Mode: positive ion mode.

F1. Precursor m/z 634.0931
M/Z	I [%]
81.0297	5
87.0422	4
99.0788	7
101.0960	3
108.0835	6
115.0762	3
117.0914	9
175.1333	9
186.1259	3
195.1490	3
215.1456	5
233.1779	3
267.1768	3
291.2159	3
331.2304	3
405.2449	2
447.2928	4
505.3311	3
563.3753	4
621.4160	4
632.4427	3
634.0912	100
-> Fragments with one fitting formula: 117.0914 C6H13O2+, 101.0960 C6H13O+. Retention 8.7 min.

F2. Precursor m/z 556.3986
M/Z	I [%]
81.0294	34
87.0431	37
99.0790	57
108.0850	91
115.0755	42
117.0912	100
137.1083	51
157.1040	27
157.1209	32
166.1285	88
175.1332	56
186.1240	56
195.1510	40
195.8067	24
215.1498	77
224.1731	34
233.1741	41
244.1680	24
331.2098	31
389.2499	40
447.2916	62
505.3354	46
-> Fragments with one fitting formula: 117.0912 C6H13O2+, 115.0755 C6H11O2+. Retention 8.7 min.

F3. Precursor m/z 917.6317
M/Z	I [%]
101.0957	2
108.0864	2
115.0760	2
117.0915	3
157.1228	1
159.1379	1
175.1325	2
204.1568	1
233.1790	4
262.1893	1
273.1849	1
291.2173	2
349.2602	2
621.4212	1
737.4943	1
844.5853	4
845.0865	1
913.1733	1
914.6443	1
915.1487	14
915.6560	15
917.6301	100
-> Fragments with one fitting formula: 159.1379 C9H19O2+, 117.0915 C6H13O2+. Retention 8.7 min.

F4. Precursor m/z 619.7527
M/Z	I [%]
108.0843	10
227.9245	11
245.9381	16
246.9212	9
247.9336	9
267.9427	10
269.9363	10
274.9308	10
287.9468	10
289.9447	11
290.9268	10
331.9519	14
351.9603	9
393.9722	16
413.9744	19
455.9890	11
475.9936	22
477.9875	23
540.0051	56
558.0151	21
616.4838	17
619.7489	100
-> Reads as inorganic or metal-containing ion. Confidence 0.80. Retention 8.7 min.

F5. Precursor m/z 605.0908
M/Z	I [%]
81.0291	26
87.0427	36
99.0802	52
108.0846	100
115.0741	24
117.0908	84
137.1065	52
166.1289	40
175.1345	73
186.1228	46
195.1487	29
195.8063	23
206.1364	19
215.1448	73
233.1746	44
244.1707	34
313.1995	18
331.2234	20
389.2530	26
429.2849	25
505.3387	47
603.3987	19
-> Fragments with one fitting formula: 137.1065 C8H13N2+, 117.0908 C6H13O2+, 99.0802 C6H11O+. Retention 8.7 min.

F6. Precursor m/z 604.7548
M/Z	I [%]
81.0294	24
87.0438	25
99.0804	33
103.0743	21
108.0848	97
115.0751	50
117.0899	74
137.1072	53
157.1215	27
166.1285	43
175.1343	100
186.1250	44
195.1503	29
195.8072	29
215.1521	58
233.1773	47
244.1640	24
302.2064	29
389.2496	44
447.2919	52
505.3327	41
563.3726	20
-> Fragments with one fitting formula: 137.1072 C8H13N2+, 115.0751 C6H11O2+, 99.0804 C6H11O+, 87.0438 C4H7O2+. Retention 8.7 min.

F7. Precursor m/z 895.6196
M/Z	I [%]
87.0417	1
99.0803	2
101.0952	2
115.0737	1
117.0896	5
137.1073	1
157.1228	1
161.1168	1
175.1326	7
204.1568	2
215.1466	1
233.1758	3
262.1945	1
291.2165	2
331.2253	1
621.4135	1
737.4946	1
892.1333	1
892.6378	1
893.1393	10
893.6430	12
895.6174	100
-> Fragments with one fitting formula: 161.1168 C8H17O3+, 137.1073 C8H13N2+, 99.0803 C6H11O+. Retention 8.7 min.

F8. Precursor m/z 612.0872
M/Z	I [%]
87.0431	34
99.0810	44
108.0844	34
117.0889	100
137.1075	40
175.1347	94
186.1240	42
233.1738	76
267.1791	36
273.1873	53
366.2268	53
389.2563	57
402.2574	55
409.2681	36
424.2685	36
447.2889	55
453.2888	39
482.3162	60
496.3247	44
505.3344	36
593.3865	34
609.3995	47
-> Fragments with one fitting formula: 137.1075 C8H13N2+, 99.0810 C6H11O+. Retention 8.7 min.

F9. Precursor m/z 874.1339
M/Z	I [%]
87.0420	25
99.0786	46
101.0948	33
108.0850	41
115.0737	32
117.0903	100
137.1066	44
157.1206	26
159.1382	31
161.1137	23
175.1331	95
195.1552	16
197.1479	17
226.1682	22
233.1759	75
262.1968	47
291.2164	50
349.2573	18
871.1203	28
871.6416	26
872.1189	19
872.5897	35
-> Fragments with one fitting formula: 159.1382 C9H19O2+, 137.1066 C8H13N2+. Retention 8.7 min.

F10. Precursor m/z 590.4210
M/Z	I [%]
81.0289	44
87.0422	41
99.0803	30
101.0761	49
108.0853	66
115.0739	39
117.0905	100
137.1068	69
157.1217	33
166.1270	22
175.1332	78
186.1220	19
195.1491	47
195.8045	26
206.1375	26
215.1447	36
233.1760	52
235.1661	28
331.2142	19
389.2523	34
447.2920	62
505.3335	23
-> Fragments with one fitting formula: 137.1068 C8H13N2+, 99.0803 C6H11O+. Retention 8.7 min.

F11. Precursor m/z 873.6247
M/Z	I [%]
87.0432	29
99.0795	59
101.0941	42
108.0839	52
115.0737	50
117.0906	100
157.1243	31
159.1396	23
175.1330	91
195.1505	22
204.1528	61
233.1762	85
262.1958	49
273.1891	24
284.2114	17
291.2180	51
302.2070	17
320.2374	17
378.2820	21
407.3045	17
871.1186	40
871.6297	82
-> Fragments with one fitting formula: 117.0906 C6H13O2+, 87.0432 C4H7O2+. Retention 8.7 min.

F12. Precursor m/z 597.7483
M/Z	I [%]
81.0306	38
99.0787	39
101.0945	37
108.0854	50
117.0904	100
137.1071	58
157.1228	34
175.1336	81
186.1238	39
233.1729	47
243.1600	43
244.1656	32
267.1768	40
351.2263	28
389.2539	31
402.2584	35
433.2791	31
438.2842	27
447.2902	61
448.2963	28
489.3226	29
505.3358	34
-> Fragments with one fitting formula: 137.1071 C8H13N2+. Retention 8.7 min.

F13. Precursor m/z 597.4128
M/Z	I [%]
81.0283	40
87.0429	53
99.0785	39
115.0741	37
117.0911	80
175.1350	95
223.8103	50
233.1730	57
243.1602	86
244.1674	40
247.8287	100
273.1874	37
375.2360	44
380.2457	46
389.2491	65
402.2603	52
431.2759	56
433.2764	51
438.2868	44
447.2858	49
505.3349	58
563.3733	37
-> Fragments with one fitting formula: 117.0911 C6H13O2+. Retention 8.8 min.

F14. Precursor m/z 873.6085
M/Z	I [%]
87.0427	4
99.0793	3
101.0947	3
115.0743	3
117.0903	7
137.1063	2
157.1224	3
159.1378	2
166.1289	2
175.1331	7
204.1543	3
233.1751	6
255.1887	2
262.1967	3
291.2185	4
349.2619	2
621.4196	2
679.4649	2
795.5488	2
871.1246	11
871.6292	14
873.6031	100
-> Fragments with one fitting formula: 159.1378 C9H19O2+, 157.1224 C9H17O2+. Retention 8.8 min.

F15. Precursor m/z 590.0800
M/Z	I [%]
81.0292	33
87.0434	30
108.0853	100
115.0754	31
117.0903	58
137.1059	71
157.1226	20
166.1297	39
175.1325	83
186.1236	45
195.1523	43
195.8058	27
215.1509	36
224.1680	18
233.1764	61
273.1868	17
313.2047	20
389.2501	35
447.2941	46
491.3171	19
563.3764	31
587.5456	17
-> Fragments with one fitting formula: 157.1226 C9H17O2+, 115.0754 C6H11O2+, 87.0434 C4H7O2+. Retention 8.8 min.

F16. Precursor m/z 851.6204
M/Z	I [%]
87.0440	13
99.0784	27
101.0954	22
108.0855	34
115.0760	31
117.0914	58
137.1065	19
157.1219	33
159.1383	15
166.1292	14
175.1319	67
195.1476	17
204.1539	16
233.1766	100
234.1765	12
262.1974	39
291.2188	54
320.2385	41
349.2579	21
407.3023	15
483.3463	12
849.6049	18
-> Fragments with one fitting formula: 159.1383 C9H19O2+, 157.1219 C9H17O2+, 137.1065 C8H13N2+, 117.0914 C6H13O2+, 87.0440 C4H7O2+. Retention 8.8 min.

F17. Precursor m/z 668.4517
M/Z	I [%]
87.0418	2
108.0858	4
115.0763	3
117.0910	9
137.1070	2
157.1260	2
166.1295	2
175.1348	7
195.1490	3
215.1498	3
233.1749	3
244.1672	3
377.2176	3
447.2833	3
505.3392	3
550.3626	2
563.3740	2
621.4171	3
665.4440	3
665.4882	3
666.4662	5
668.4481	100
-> Fragments with one fitting formula: 137.1070 C8H13N2+, 117.0910 C6H13O2+. Retention 8.8 min.

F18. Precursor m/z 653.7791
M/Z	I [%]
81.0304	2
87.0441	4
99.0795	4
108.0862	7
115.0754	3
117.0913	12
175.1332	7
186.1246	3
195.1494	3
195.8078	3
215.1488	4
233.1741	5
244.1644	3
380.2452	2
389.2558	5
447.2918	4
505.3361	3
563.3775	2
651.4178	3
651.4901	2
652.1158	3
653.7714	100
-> Fragments with one fitting formula: 117.0913 C6H13O2+, 115.0754 C6H11O2+, 87.0441 C4H7O2+. Retention 8.8 min.

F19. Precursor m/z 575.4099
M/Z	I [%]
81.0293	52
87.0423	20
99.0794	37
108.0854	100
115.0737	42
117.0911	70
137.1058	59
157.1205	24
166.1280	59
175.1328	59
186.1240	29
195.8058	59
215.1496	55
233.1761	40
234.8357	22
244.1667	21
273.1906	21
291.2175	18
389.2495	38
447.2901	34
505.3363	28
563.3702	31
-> Fragments with one fitting formula: 117.0911 C6H13O2+. Retention 8.8 min.

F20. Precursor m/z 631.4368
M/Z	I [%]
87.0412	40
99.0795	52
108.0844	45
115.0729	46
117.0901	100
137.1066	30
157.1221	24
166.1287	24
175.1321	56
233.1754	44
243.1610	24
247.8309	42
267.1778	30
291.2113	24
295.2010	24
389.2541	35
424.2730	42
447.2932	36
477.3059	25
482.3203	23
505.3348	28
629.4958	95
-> Fragments with one fitting formula: 157.1221 C9H17O2+, 137.1066 C8H13N2+. Retention 8.9 min.

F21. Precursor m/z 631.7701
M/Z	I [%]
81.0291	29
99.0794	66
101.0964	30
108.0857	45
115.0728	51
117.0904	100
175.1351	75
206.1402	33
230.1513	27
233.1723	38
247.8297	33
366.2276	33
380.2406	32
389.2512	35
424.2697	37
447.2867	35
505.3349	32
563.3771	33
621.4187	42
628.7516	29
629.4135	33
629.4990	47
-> Fragments with one fitting formula: 101.0964 C6H13O+. Retention 8.9 min.

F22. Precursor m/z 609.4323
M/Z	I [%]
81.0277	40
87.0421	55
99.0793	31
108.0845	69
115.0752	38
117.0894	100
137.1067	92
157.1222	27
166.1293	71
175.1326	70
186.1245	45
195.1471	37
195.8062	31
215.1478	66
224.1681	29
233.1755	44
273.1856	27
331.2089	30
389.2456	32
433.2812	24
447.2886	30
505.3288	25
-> Fragments with one fitting formula: 157.1222 C9H17O2+, 137.1067 C8H13N2+, 115.0752 C6H11O2+. Retention 8.9 min.
